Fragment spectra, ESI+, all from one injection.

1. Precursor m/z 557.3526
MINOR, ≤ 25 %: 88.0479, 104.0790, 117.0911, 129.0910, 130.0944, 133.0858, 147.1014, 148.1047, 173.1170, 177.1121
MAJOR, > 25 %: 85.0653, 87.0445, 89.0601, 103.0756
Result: [M+H]+ of C26H52O12; best candidate, uncertain: C=CCOCCOCCOCCOCCOCCOCCOCCOCCOCCOCCOCCOC. Likely class: Organooxygen compounds. Estimated probability 0.61. Eluted at 3.6 min.
Candidates for C26H52O12 [M+H]+, with the chance of each: C=CCOCCOCCOCCOCCOCCOCCOCCOCCOCCOCCOCCOC 0.61; COCCOCCOCCOCCOCCOCCOCCOCCOCCOCCOC1CCCCO1 0.06; C=COCCCOCCOCCOCCOCCOCCOCCOCCOCCOCCOCCOC 0.03; other 0.30
Assigned peaks: 173.1170 C9H17O3+; 147.1014 C7H15O3+; 129.0910 C7H13O2+; 117.0911 C6H13O2+; 103.0756 C5H11O2+; 89.0601 C4H9O2+; 87.0445 C4H7O2+; 85.0653 C5H9O+

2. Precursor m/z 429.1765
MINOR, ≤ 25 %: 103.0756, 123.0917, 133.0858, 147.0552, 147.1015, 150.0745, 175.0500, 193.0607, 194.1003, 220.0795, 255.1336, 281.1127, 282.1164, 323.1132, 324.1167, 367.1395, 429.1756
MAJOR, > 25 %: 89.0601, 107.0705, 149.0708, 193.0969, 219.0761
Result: Tentative composition C21H25N4O6+. Estimated probability 0.56. Eluted at 3.6 min.
Candidates for C21H24N4O6 [M+H]+, with the chance of each: Cc1ccc(NC(=O)Nc2ccc(C)c(NC(=O)OCCOCCO)c2)cc1N=C=O (in silico) 0.14; other 0.86
Assigned peaks: 429.1756 C21H25N4O6+ (precursor); 367.1395 C19H19N4O4+ loss of C2H6O2; 323.1132 C17H15N4O3+; 281.1127 C13H17N2O5+; 255.1336 C12H19N2O4+; 219.0761 C11H11N2O3+; 193.0969 C10H13N2O2+; 193.0607 C9H9N2O3+; 175.0500 C9H7N2O2+; 149.0708 C8H9N2O+; 147.1015 C7H15O3+; 147.0552 C8H7N2O+; 107.0705 C4H11O3+; 103.0756 C5H11O2+

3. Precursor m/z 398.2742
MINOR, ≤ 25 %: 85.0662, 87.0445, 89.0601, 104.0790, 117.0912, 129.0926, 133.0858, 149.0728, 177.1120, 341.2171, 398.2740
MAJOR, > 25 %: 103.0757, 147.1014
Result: [M+NH4]+ of C18H36O8; best candidate, uncertain: C=CCOCCOCCOCCOCCOCCOCCOCCOC. Likely class: Organooxygen compounds. Estimated probability 0.68. Eluted at 3.8 min.
Candidates for C18H36O8 [M+NH4]+, with the chance of each: C=CCOCCOCCOCCOCCOCCOCCOCCOC 0.68; other 0.32
Assigned peaks: 398.2740 C18H40NO8+ (precursor); 147.1014 C7H15O3+; 129.0926 C7H13O2+; 103.0757 C5H11O2+; 89.0601 C4H9O2+; 87.0445 C4H7O2+

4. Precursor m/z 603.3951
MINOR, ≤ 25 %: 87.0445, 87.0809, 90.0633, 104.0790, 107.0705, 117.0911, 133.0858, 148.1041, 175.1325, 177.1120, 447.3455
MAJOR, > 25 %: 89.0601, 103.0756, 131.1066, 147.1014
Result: Tentative composition C28H59O13+. Likely class: Organooxygen compounds. Estimated probability 0.79. Eluted at 3.8 min.
Assigned peaks: 177.1120 C8H17O4+; 175.1325 C9H19O3+; 147.1014 C7H15O3+; 131.1066 C7H15O2+; 117.0911 C6H13O2+; 103.0756 C5H11O2+; 89.0601 C4H9O2+; 87.0809 C5H11O+; 87.0445 C4H7O2+

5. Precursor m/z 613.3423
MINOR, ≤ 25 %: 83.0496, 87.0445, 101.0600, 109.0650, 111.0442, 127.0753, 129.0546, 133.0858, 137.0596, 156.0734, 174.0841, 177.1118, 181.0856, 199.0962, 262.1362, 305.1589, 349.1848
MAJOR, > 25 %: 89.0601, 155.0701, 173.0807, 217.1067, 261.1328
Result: Ion C28H53O14+, likely [M+H]+ of C28H52O14; structure open. Estimated probability 0.90. Eluted at 3.6 min.
Assigned peaks: 305.1589 C14H25O7+; 261.1328 C12H21O6+; 217.1067 C10H17O5+; 199.0962 C10H15O4+; 173.0807 C8H13O4+; 137.0596 C8H9O2+; 129.0546 C6H9O3+; 127.0753 C7H11O2+; 111.0442 C6H7O2+; 109.0650 C7H9O+; 101.0600 C5H9O2+; 89.0601 C4H9O2+; 87.0445 C4H7O2+; 83.0496 C5H7O+

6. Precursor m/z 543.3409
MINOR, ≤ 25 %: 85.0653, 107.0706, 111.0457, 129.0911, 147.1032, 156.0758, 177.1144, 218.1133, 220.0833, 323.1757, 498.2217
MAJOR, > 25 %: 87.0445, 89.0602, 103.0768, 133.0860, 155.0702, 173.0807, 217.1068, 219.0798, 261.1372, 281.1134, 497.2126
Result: By mass alone: 111.0457 C6H7O2+, 107.0706 C4H11O3+, 103.0768 C5H11O2+, 89.0602 C4H9O2+, 87.0445 C4H7O2+. Formula: undetermined. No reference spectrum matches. Eluted at 3.7 min.

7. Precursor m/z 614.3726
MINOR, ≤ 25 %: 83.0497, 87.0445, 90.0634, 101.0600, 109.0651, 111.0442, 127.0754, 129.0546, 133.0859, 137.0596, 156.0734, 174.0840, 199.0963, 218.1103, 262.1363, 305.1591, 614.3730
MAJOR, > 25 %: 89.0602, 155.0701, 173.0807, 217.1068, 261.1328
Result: By mass alone: 89.0602 C4H9O2+, 87.0445 C4H7O2+. Formula: undetermined. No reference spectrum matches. Eluted at 3.6 min.

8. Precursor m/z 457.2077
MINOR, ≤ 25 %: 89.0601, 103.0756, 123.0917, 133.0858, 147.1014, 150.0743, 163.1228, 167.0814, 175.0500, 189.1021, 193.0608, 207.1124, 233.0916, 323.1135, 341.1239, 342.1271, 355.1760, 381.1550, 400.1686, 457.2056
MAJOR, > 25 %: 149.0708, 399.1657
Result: Tentative composition C20H34NaO10+. Another ion of the same compound would help confirm this. Some main peaks are unassigned, so the spectrum may be mixed. Eluted at 3.8 min.

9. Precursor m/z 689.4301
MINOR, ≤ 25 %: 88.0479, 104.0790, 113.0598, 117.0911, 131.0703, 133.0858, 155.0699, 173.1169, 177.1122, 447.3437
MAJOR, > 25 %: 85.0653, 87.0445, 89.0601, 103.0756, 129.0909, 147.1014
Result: Tentative composition C32H65O15+. Estimated probability 0.86. Eluted at 3.7 min.
Assigned peaks: 173.1169 C9H17O3+; 147.1014 C7H15O3+; 129.0909 C7H13O2+; 117.0911 C6H13O2+; 103.0756 C5H11O2+; 89.0601 C4H9O2+; 87.0445 C4H7O2+; 85.0653 C5H9O+

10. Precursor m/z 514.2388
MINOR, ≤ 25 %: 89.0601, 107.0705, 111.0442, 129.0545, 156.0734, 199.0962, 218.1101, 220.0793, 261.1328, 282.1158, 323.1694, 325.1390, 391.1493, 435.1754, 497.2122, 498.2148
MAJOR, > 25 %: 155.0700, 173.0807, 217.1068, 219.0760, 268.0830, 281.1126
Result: Tentative composition C23H36N3O10+. Estimated probability 0.53. Eluted at 3.7 min.
Assigned peaks: 497.2122 C23H33N2O10+ loss of NH3; 435.1754 C21H27N2O8+ loss of C2H9NO2; 325.1390 C15H21N2O6+; 323.1694 C14H27O8+; 281.1126 C13H17N2O5+; 268.0830 C12H14NO6+; 261.1328 C12H21O6+; 219.0760 C11H11N2O3+; 217.1068 C10H17O5+; 199.0962 C10H15O4+; 173.0807 C8H13O4+; 129.0545 C6H9O3+; 111.0442 C6H7O2+; 107.0705 C4H11O3+; 89.0601 C4H9O2+

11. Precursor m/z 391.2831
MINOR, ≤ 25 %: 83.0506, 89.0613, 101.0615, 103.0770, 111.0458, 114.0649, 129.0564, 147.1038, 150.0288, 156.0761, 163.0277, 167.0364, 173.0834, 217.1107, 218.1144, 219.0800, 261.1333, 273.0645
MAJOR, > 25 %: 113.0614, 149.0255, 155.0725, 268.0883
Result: Tentative composition C24H39O4+. Some main peaks are unassigned, so the spectrum may be mixed. Eluted at 3.7 min.

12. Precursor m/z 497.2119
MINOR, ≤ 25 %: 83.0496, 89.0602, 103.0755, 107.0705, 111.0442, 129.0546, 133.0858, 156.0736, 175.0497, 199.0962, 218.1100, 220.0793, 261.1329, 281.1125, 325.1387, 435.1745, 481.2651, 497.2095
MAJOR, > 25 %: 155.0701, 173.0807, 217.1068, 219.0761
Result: Likely magnesium adduct ion: MgC17H37N4O9S+. Estimated probability 0.82. Eluted at 3.8 min.

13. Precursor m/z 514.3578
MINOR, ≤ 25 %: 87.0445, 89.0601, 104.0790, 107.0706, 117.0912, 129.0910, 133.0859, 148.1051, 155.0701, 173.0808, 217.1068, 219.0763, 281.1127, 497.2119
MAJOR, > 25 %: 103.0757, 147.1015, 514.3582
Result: Tentative composition C24H52NO10+. Another ion of the same compound would help confirm this. Estimated probability 0.65. Eluted at 3.8 min.
Assigned peaks: 514.3582 C24H52NO10+ (precursor); 217.1068 C10H17O5+; 147.1015 C7H15O3+; 117.0912 C6H13O2+; 103.0757 C5H11O2+; 89.0601 C4H9O2+; 87.0445 C4H7O2+

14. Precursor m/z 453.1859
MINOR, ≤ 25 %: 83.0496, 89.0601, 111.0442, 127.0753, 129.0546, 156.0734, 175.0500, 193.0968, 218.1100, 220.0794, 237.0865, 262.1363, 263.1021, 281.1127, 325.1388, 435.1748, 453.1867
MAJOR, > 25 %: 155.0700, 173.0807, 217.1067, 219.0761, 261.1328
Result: By mass alone: 89.0601 C4H9O2+. Candidate ion formulas, none certain: C25H29N2O4S+, score 0.14. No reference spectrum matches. Eluted at 3.6 min.

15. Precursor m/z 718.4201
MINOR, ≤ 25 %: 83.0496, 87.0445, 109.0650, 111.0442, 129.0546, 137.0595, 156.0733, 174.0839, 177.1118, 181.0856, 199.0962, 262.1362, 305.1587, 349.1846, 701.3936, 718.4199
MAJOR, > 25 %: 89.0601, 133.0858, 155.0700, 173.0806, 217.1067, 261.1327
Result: Ion C32H64NO16+, likely [M+NH4]+ of C32H60O16; structure open. Estimated probability 0.85. Eluted at 3.8 min.
Assigned peaks: 718.4199 C32H64NO16+ (precursor); 701.3936 C32H61O16+ loss of NH3; 349.1846 C16H29O8+; 305.1587 C14H25O7+; 261.1327 C12H21O6+; 217.1067 C10H17O5+; 199.0962 C10H15O4+; 181.0856 C10H13O3+; 177.1118 C8H17O4+; 173.0806 C8H13O4+; 137.0595 C8H9O2+; 129.0546 C6H9O3+; 111.0442 C6H7O2+; 109.0650 C7H9O+; 89.0601 C4H9O2+; 87.0445 C4H7O2+; 83.0496 C5H7O+

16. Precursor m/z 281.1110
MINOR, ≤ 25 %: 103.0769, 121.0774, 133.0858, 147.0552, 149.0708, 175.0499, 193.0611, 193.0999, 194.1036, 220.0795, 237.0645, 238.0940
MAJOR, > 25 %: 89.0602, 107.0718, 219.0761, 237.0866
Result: By mass alone: 103.0769 C5H11O2+, 89.0602 C4H9O2+. Formula: undetermined. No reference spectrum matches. Eluted at 3.7 min.

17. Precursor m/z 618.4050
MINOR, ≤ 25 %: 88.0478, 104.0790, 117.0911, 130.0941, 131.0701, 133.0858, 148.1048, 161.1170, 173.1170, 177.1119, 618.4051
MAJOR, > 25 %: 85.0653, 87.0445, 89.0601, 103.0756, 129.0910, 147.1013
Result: [M+NH4]+ of C28H56O13; best candidate, uncertain: C=CCOCCOCCOCCOCCOCCOCCOCCOCCOCCOCCOCCOCCOC. Estimated probability 0.58. Eluted at 3.6 min.
Candidates for C28H56O13 [M+NH4]+, with the chance of each: C=CCOCCOCCOCCOCCOCCOCCOCCOCCOCCOCCOCCOCCOC 0.58; COCCOCCOCCOCCOCCOCCOCCOCCOCCOCCOCCOC1CCCCO1 0.05; C=COCCCOCCOCCOCCOCCOCCOCCOCCOCCOCCOCCOCCOC 0.03; other 0.34
Assigned peaks: 618.4051 C28H60NO13+ (precursor); 177.1119 C8H17O4+; 173.1170 C9H17O3+; 147.1013 C7H15O3+; 129.0910 C7H13O2+; 117.0911 C6H13O2+; 103.0756 C5H11O2+; 89.0601 C4H9O2+; 87.0445 C4H7O2+; 85.0653 C5H9O+

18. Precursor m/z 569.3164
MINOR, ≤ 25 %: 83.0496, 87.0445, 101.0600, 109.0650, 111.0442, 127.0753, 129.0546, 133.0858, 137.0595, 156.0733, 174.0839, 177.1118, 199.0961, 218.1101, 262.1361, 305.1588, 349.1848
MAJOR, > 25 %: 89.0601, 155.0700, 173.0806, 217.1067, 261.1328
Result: Ion C26H49O13+, likely [M+H]+ of C26H48O13; structure open. Estimated probability 0.90. Eluted at 3.6 min.
Assigned peaks: 305.1588 C14H25O7+; 261.1328 C12H21O6+; 217.1067 C10H17O5+; 199.0961 C10H15O4+; 173.0806 C8H13O4+; 137.0595 C8H9O2+; 129.0546 C6H9O3+; 127.0753 C7H11O2+; 111.0442 C6H7O2+; 101.0600 C5H9O2+; 89.0601 C4H9O2+; 87.0445 C4H7O2+; 83.0496 C5H7O+

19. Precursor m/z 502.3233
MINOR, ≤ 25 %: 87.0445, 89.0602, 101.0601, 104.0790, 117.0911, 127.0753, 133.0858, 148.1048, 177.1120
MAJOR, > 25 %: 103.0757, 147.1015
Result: Ion C22H48NO11+, likely [M+NH4]+ of C22H44O11; structure open. Estimated probability 0.87. Eluted at 3.8 min.
Candidates, with the chance of each: COCCOCCOCCOCCOCCOCCOCCOCCOCCOCC1CO1 as [M+NH4]+ 0.07; COCCOCCOCCOCCOCCOCCOCCOCCOCCOCCOCN as [M+H]+ 0.07; COCCOCCOCCOCCOCCOCCOCCOCCOCCOCCC=O as [M+NH4]+ 0.07; COCCOCCOCCOCCOCCOCCOCCOCCOCCOCC(C)=O as [M+NH4]+ 0.04; other 0.75
Assigned peaks: 147.1015 C7H15O3+; 117.0911 C6H13O2+; 103.0757 C5H11O2+; 101.0601 C5H9O2+; 89.0602 C4H9O2+; 87.0445 C4H7O2+

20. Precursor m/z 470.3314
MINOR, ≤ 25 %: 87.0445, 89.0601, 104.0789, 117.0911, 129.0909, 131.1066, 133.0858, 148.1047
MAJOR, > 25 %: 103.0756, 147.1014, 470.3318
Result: Tentative composition C22H48NO9+. Another ion of the same compound would help confirm this. Estimated probability 0.67. Eluted at 3.8 min.
Assigned peaks: 470.3318 C22H48NO9+ (precursor); 147.1014 C7H15O3+; 117.0911 C6H13O2+; 103.0756 C5H11O2+; 89.0601 C4H9O2+; 87.0445 C4H7O2+

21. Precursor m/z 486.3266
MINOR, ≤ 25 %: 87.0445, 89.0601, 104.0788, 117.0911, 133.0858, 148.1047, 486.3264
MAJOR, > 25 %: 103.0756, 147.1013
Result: [M+NH4]+ of C22H44O10; best candidate, uncertain: C=CCOCCOCCOCCOCCOCCOCCOCCOCCOCCOC. Likely class: Organooxygen compounds. Estimated probability 0.59. Eluted at 3.8 min.
Candidates for C22H44O10 [M+NH4]+, with the chance of each: C=CCOCCOCCOCCOCCOCCOCCOCCOCCOCCOC 0.59; other 0.41
Assigned peaks: 486.3264 C22H48NO10+ (precursor); 147.1013 C7H15O3+; 117.0911 C6H13O2+; 103.0756 C5H11O2+; 89.0601 C4H9O2+

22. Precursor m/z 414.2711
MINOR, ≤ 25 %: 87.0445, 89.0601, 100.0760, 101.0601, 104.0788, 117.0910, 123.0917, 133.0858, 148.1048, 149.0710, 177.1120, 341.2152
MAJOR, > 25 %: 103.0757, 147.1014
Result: By mass alone: 89.0601 C4H9O2+, 87.0445 C4H7O2+. Formula: undetermined. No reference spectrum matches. Eluted at 3.7 min.

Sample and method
Species: Homo sapiens
Mass spectrometer: Q Exactive
Preparation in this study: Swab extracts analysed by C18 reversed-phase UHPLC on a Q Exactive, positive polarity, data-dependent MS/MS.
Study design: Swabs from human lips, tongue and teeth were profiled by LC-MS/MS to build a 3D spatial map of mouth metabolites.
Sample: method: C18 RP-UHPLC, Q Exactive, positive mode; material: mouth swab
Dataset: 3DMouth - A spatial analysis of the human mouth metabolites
